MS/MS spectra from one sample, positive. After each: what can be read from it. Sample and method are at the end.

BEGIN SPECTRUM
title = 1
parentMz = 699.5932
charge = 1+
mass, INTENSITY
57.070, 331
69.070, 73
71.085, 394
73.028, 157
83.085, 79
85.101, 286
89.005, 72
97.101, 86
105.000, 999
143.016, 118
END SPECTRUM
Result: Tentative composition C42H83O5S+. tR 23.4 min.
Annotated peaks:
  143.016 = C6H7O2S+
  105.000 = C3H5O2S+
  97.101 = C7H13+
  89.005 = C3H5OS+
  85.101 = C6H13+
  83.085 = C6H11+
  73.028 = C3H5O2+
  71.085 = C5H11+
  69.070 = C5H9+
  57.070 = C4H9+

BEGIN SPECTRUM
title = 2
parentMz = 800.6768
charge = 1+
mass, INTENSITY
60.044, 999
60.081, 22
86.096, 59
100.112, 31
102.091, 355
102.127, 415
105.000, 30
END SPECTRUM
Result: Small ions: 102.127 C6H16N+, 102.091 C5H12NO+, 86.096 C5H12N+, 60.044 C2H6NO+. tR 23.5 min.

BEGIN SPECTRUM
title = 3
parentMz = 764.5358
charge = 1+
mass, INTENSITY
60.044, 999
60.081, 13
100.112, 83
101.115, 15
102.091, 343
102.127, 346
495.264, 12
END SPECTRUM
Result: Small ions: 102.127 C6H16N+, 102.091 C5H12NO+, 100.112 C6H14N+, 60.044 C2H6NO+. tR 23.4 min.

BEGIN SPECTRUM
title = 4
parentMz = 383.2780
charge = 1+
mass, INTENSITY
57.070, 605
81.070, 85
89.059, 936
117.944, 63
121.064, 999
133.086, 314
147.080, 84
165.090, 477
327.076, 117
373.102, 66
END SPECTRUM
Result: [M+H]+ of C22H38O5; a weak lead is Triton X-45(n=4), CC(C)(C)CC(C)(C)c1ccc(OCCOCCOCCOCCO)cc1 or something close to it. tR 23.5 min.
Candidates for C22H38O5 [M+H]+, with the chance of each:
  Triton X-45(n=4), CC(C)(C)CC(C)(C)c1ccc(OCCOCCOCCOCCO)cc1, p=43%
  not listed, p=57%
Annotated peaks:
  165.090 = C10H13O2+
  147.080 = C10H11O+
  121.064 = C8H9O+
  81.070 = C6H9+
  57.070 = C4H9+

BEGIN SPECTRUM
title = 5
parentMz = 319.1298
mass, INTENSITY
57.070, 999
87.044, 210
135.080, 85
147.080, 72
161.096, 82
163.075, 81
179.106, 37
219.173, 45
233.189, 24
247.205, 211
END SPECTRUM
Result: Ranked ion formulas (unconfirmed): C14H24O6P+ 0.64; C19H20NaO3+ 0.13. If right, neutral C14H23O6P, [M+H]+. Under C14H24O6P+: fragment formulas: 163.075 C10H11O2+, 161.096 C11H13O+, 147.080 C10H11O+, 135.080 C9H11O+, 87.044 C4H7O2+, 57.070 C4H9+. tR 23.5 min.

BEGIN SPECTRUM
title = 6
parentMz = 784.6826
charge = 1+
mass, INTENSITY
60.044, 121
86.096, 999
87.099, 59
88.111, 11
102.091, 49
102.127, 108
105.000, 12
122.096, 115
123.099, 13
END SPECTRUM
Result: Small ions: 122.096 C8H12N+, 102.127 C6H16N+, 86.096 C5H12N+, 60.044 C2H6NO+. tR 23.5 min.

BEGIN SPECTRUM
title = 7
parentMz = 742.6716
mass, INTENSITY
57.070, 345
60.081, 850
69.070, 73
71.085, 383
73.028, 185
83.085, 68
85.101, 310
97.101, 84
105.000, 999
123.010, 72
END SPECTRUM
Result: Small ions: 97.101 C7H13+, 85.101 C6H13+, 83.085 C6H11+, 73.028 C3H5O2+, 71.085 C5H11+, 69.070 C5H9+, 60.081 C3H10N+, 57.070 C4H9+. Ranked ion formulas (unconfirmed): C45H92NO4S+ 0.19. tR 23.5 min.

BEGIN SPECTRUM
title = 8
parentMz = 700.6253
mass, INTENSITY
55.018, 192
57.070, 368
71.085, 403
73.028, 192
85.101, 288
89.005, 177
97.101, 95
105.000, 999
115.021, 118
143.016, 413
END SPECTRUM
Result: Tentative composition C42H86NO4S+. tR 23.5 min.
Candidates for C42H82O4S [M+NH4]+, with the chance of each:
  octadecyl 3-(3-octadecoxy-3-oxopropyl)sulfanylpropanoate, CCCCCCCCCCCCCCCCCCOC(=O)CCSCCC(=O)OCCCCCCCCCCCCCCCCCC, p=22%
  CC(C)CCCCCCCCCCCCCCCOC(=O)CCSCCC(=O)OCCCCCCCCCCCCCCCC(C)C, p=7%
  CCCCCCCCC(CCCCCCCC)COC(=O)CCSCCC(=O)OCC(CCCCCCCC)CCCCCCCC, p=5%
  CCCCCCCCCCC(CCCCCCCC)COC(=O)CCSCCC(=O)OCC(CCCCCC)CCCCCCCC, p=3%
  not listed, p=63%
Annotated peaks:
  143.016 = C6H7O2S+
  115.021 = C5H7OS+
  105.000 = C3H5O2S+
  97.101 = C7H13+
  89.005 = C3H5OS+
  85.101 = C6H13+
  73.028 = C3H5O2+
  71.085 = C5H11+
  57.070 = C4H9+
  55.018 = C3H3O+

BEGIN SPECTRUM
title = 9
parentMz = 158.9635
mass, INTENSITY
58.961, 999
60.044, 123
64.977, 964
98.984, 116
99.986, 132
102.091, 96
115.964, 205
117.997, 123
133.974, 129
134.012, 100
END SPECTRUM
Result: Unknown. tR 23.5 min.

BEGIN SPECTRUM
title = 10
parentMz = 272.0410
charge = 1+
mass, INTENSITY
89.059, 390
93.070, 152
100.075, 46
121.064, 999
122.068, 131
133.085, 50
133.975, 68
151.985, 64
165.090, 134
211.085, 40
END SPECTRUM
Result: Small ions: 121.064 C8H9O+, 93.070 C7H9+, 89.059 C4H9O2+. tR 23.4 min.

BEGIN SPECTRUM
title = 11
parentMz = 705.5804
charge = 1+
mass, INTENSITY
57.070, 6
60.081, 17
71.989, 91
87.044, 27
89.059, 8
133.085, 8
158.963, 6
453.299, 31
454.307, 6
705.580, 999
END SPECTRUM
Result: Small ions: 133.085 C6H13O3+, 89.059 C4H9O2+, 87.044 C4H7O2+, 60.081 C3H10N+, 57.070 C4H9+. tR 23.5 min.

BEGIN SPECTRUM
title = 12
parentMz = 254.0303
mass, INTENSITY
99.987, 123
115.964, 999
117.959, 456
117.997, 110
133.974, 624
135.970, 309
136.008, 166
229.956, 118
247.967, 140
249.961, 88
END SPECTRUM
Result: Likely inorganic or metal-containing ion. tR 23.4 min.

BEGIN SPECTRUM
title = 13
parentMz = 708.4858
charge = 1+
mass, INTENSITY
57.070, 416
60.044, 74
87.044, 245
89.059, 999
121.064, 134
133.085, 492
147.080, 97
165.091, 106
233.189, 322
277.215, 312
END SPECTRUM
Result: Likely Octoxynol-11, CC(C)(C)CC(C)(C)c1ccc(OCCOCCOCCOCCOCCOCCOCCOCCOCCOCCOCCO)cc1 (C36H66O12, [M+NH4]+). tR 23.5 min.
Candidates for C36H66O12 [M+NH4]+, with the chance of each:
  Octoxynol-11, CC(C)(C)CC(C)(C)c1ccc(OCCOCCOCCOCCOCCOCCOCCOCCOCCOCCOCCO)cc1, p=75%
  CCCCCCCCc1ccc(OCCOCCOCCOCCOCCOCCOCCOCCOCCOCCOCCO)cc1, p=3%
  not listed, p=22%
Annotated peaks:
  277.215 = C18H29O2+
  233.189 = C16H25O+
  165.091 = C10H13O2+
  147.080 = C10H11O+
  133.085 = C6H13O3+
  121.064 = C8H9O+
  89.059 = C4H9O2+
  87.044 = C4H7O2+
  57.070 = C4H9+

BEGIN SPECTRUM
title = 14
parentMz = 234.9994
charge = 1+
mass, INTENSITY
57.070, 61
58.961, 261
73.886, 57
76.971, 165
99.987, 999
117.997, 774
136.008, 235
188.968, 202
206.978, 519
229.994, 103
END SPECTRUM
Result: Likely inorganic or metal-containing ion. tR 23.5 min.

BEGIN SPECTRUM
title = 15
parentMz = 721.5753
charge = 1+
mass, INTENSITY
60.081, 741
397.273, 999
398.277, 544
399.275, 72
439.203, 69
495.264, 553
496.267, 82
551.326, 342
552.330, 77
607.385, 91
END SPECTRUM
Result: Tentative composition C42H82NaO5S+. This ion alone may not settle the call. Much of the strong signal is not assigned to this ion. tR 23.4 min.

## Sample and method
Organism: Staphylococcus aureus
MS platform: Q Exactive Plus
Strain: SA113
Material: purified lipoprotein Lpl1 tryptic digest
Extract: trypsin digest in MeOH/H2O 1:1
Data set: Staphylococcus aureus lipopeptides
